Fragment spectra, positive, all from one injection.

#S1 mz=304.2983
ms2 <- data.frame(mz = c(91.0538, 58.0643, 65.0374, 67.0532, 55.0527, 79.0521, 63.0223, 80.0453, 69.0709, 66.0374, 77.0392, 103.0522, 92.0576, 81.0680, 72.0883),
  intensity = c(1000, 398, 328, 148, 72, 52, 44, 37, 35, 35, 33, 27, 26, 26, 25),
  ann = c("C7H7+", "C3H8N+", "C5H5+", "C5H7+", "C4H7+", NA, "C5H3+", NA, NA, NA, NA, NA, NA, NA, NA))
[M]+ of C21H38N; probably Benzododecinium, CCCCCCCCCCCC[N+](C)(C)Cc1ccccc1 or a near isomer. Retention 2.6 min.
Ranked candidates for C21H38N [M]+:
  Benzododecinium, CCCCCCCCCCCC[N+](C)(C)Cc1ccccc1 (0.88)
  none of these (0.12)

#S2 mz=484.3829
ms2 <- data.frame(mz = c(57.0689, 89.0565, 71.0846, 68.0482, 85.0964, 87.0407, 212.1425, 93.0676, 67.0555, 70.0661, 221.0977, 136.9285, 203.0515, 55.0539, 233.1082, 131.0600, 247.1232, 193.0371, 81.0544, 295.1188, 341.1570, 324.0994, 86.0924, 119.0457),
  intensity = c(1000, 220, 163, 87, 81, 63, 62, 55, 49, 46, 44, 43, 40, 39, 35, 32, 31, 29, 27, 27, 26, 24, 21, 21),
  ann = c("C4H9+", NA, "C5H11+", NA, NA, NA, "C15H18N+", NA, "C5H7+", NA, NA, NA, NA, NA, NA, NA, NA, NA, NA, NA, NA, NA, NA, NA))
C24H54NO8+; most likely C24H50O8 as [M+NH4]+. No structure assigned. Retention 2.4 min.
Ranked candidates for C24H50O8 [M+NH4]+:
  CCCCCCCCCCOCCOCCOCCOCCOCCOCCOCCO (0.50)
  CC(C)CCCCCCCOCCOCCOCCOCCOCCOCCOCCO (0.05)
  CCCCCCCCOCCOCCOCCOCCOCCOCCOCCOCC (0.04)
  none of these (0.41)

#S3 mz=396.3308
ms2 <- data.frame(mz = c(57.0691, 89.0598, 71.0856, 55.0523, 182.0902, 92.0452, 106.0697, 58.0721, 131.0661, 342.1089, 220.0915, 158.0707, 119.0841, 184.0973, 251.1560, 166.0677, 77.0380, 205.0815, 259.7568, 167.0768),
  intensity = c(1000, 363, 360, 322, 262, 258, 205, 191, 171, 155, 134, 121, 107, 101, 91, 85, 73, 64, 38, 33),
  ann = c("C4H9+", "C4H9O2+", "C5H11+", NA, NA, NA, NA, NA, NA, NA, NA, NA, "C9H11+", NA, NA, NA, "C6H5+", NA, NA, NA))
C20H46NO6+; most likely C20H42O6 as [M+NH4]+. No structure assigned. Likely class: Organooxygen compounds. This scan alone may not settle the call. Retention 2.4 min.

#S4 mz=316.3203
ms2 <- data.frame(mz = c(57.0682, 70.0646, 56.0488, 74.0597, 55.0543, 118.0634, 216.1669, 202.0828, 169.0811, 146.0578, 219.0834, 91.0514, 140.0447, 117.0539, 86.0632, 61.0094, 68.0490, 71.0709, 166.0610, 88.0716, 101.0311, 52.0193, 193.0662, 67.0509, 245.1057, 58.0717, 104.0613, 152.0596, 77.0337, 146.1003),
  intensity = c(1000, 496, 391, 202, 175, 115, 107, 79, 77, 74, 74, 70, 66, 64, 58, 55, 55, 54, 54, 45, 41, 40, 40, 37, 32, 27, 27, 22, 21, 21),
  ann = c("C4H9+", "C4H8N+", "C3H6N+", "C3H8NO+", "C4H7+", NA, NA, NA, NA, NA, NA, NA, NA, NA, NA, NA, "C4H6N+", NA, NA, NA, NA, NA, NA, NA, NA, NA, NA, NA, NA, NA))
C19H42NO2+; most likely C19H41NO2 as [M+H]+. No structure assigned. Retention 2.3 min.
Ranked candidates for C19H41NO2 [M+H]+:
  2-[2-hydroxyethyl(pentadecyl)amino]ethanol, CCCCCCCCCCCCCCCN(CCO)CCO (0.33)
  none of these (0.67)

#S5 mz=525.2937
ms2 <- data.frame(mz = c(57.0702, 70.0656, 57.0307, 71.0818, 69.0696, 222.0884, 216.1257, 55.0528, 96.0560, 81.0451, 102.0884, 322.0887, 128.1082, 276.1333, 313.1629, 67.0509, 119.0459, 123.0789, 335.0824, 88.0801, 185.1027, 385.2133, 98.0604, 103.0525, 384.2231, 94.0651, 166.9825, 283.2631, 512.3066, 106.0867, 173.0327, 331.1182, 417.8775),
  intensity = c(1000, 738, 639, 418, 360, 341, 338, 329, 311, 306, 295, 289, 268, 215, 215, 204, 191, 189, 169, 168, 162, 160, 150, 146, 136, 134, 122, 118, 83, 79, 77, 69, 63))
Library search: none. Formula: undetermined. Low-mass fragments fit 128.1082 C7H14NO+, 106.0867 C4H12NO2+, 94.0651 C6H8N+, 81.0451 C4H5N2+, 70.0656 C4H8N+, 69.0696 C5H9+, 57.0702 C4H9+, 55.0528 C4H7+. Often a marker: 70.0656 (proline immonium); isomers are possible. Retention 2.2 min.

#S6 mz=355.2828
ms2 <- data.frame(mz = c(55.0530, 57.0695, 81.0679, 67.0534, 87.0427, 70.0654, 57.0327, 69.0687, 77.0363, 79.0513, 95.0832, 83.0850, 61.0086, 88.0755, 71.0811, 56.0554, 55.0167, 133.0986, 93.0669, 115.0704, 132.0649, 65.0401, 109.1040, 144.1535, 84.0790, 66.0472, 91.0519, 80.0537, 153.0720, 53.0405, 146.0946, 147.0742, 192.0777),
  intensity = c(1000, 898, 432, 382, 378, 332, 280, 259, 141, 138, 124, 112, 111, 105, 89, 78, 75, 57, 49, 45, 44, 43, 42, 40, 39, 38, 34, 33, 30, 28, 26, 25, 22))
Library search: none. Formula: undetermined. Low-mass fragments fit 88.0755 C4H10NO+, 87.0427 C4H7O2+, 83.0850 C6H11+, 70.0654 C4H8N+, 69.0687 C5H9+, 57.0695 C4H9+, 57.0327 C3H5O+, 55.0530 C4H7+, 55.0167 C3H3O+. Often a marker: 70.0654 (proline immonium); isomers are possible. Retention 2.5 min.

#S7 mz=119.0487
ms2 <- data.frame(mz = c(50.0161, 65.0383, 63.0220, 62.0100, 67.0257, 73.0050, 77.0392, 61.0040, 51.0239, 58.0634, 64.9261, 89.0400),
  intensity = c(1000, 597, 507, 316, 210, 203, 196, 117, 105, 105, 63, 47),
  ann = c(NA, "C5H5+", "C5H3+", NA, NA, NA, "C6H5+", NA, "C4H3+", NA, NA, NA))
C8H7O+; most likely C8H6O as [M+H]+. No structure assigned. Retention 2.3 min.

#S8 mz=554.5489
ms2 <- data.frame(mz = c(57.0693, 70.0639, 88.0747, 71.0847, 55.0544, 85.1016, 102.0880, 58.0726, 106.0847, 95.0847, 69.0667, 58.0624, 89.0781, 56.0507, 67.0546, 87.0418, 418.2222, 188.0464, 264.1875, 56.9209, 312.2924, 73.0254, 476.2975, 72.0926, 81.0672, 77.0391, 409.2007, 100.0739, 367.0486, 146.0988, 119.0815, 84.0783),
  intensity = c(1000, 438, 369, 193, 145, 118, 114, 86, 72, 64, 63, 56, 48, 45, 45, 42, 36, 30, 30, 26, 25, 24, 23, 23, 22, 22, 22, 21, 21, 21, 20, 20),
  ann = c("C4H9+", NA, NA, "C5H11+", "C4H7+", "C6H13+", NA, NA, NA, "C7H11+", NA, NA, NA, NA, "C5H7+", NA, NA, NA, NA, NA, NA, NA, NA, NA, NA, NA, NA, NA, NA, NA, NA, NA))
Ion formula probably C35H72NO3+. Retention 2.3 min.

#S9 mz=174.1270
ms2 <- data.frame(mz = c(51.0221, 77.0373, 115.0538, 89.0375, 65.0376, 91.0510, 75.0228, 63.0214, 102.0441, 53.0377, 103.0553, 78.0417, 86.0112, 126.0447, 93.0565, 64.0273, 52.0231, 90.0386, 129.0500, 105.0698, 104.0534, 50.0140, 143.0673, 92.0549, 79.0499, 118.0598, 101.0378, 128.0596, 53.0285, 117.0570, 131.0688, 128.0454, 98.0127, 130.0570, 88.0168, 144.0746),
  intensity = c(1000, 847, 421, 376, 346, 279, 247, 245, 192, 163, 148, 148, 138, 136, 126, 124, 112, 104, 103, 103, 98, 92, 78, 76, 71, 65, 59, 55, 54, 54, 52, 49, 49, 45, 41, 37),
  ann = c("C4H3+", "C6H5+", "C9H7+", "C7H5+", "C5H5+", NA, NA, "C5H3+", NA, "C4H5+", "C8H7+", NA, NA, NA, NA, NA, NA, NA, NA, "C8H9+", NA, NA, NA, NA, NA, NA, "C8H5+", NA, NA, NA, NA, NA, NA, NA, NA, NA))
[M+H]+ of C12H15N; best candidate, uncertain: 2,2,4-Trimethyl-1,2-dihydroquinoline, CC1=CC(C)(C)Nc2ccccc21. Retention 2.2 min.
Ranked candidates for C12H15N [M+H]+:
  2,2,4-Trimethyl-1,2-dihydroquinoline, CC1=CC(C)(C)Nc2ccccc21 (0.54)
  none of these (0.46)

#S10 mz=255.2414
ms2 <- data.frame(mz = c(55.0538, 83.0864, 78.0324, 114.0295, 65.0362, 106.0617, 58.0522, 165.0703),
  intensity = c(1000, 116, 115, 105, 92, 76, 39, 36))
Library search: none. Formula candidates: C15H31N2O+ (63% of fragment height). The first would be C15H30N2O as [M+H]+. Under C15H31N2O+: peaks explained: 83.0864 C6H11+, 78.0324 C5H4N+, 55.0538 C4H7+. Retention 2.5 min.

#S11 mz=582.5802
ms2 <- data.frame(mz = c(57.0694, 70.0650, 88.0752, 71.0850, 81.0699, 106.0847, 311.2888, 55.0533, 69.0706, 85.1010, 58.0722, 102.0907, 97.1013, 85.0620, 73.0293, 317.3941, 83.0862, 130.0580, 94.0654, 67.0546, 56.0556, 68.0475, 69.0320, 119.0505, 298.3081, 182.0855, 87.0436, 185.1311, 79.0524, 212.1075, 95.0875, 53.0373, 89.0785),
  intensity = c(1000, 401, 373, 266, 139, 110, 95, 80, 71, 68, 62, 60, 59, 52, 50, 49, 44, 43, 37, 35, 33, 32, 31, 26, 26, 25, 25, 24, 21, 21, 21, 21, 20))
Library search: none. Formula candidates: C37H76NO3+ (82% of fragment height). The first would be C37H75NO3 as [M+H]+. Under C37H76NO3+: main product ions: 106.0847 C4H12NO2+, 102.0907 C5H12NO+, 97.1013 C7H13+, 88.0752 C4H10NO+, 85.1010 C6H13+, 83.0862 C6H11+, 81.0699 C6H9+, 73.0293 C3H5O2+, 71.0850 C5H11+, 70.0650 C4H8N+, 69.0706 C5H9+, 57.0694 C4H9+, 55.0533 C4H7+. Retention 2.6 min.

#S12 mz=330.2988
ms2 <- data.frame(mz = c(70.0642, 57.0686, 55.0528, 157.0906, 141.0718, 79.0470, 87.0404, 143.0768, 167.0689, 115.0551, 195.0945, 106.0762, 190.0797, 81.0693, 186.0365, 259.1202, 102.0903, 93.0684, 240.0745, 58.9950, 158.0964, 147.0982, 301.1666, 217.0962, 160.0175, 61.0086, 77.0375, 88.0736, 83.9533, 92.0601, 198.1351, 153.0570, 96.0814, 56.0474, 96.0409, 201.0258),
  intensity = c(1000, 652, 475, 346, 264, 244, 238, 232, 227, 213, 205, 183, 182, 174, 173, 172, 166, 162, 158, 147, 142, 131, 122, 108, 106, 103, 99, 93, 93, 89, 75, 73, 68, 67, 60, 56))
Ion formula probably C19H40NO3+. Retention 2.3 min.

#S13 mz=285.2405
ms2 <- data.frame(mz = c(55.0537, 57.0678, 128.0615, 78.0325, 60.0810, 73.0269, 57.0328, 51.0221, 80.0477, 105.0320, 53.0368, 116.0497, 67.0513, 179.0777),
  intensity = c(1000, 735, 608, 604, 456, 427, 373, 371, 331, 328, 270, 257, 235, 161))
Composition C17H33O3+; not identified further. This scan alone may not settle the call. Retention 2.6 min.

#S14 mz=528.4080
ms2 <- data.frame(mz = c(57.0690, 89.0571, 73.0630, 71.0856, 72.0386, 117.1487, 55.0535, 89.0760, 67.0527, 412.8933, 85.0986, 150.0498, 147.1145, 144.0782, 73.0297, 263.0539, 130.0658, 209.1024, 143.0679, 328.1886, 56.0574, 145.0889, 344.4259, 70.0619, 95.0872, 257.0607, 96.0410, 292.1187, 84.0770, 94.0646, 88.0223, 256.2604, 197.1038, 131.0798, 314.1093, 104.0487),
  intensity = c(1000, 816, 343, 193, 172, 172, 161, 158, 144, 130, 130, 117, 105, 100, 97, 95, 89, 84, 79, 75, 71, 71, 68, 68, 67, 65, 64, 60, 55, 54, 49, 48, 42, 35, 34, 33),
  ann = c("C4H9+", NA, "C4H9O+", "C5H11+", NA, NA, "C4H7+", NA, "C5H7+", NA, NA, NA, NA, NA, "C3H5O2+", NA, NA, "C8H17O6+", NA, NA, NA, NA, NA, NA, NA, NA, NA, NA, NA, NA, NA, "C16H34NO+", NA, NA, NA, NA))
Tentatively CCCCCCCCCCOCCOCCOCCOCCOCCOCCOCCOCCO or a related isomer (C26H54O9, [M+NH4]+). This scan alone may not settle the call. Retention 2.4 min.
Ranked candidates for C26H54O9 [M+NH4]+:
  CCCCCCCCCCOCCOCCOCCOCCOCCOCCOCCOCCO (0.62)
  none of these (0.38)

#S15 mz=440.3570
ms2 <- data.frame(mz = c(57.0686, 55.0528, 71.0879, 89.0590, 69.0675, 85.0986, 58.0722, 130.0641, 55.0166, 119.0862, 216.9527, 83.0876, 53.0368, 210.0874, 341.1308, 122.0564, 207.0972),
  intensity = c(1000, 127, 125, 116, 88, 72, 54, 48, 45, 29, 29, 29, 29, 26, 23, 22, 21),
  ann = c("C4H9+", "C4H7+", NA, "C4H9O2+", NA, NA, NA, NA, "C3H3O+", NA, NA, NA, NA, NA, NA, NA, NA))
C22H50NO7+; most likely C22H46O7 as [M+NH4]+. No structure assigned. Retention 2.4 min.
Ranked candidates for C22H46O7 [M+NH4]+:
  CCCCCCCCCCOCCOCCOCCOCCOCCOCCO (0.50)
  none of these (0.50)

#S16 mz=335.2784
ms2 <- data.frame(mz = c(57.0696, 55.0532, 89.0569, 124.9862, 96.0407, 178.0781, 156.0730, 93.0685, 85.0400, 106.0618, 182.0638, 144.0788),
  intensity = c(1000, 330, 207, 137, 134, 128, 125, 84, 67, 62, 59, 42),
  ann = c("C4H9+", "C4H7+", NA, NA, NA, NA, NA, "C7H9+", NA, NA, NA, NA))
C18H39O5+; most likely C18H38O5 as [M+H]+. No structure assigned. Retention 2.4 min.
Ranked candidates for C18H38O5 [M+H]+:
  2-[2-[2-(2-decoxyethoxy)ethoxy]ethoxy]ethanol, CCCCCCCCCCOCCOCCOCCOCCO (0.18)
  1-[2-[2-[2-(2-butoxyethoxy)ethoxy]ethoxy]ethoxy]hexane, CCCCCCOCCOCCOCCOCCOCCCC (0.05)
  2-[2-[2-[2-(4-methylnonoxy)ethoxy]ethoxy]ethoxy]ethanol, CCCCCC(C)CCCOCCOCCOCCOCCO (0.03)
  none of these (0.74)

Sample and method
Sample origin: Antarctic bacteria
Instrument: Agilent QTOF
Preparation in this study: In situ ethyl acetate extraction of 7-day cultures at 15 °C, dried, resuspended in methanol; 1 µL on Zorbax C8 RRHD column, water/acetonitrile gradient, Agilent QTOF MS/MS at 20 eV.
Medium: ISP2
Project: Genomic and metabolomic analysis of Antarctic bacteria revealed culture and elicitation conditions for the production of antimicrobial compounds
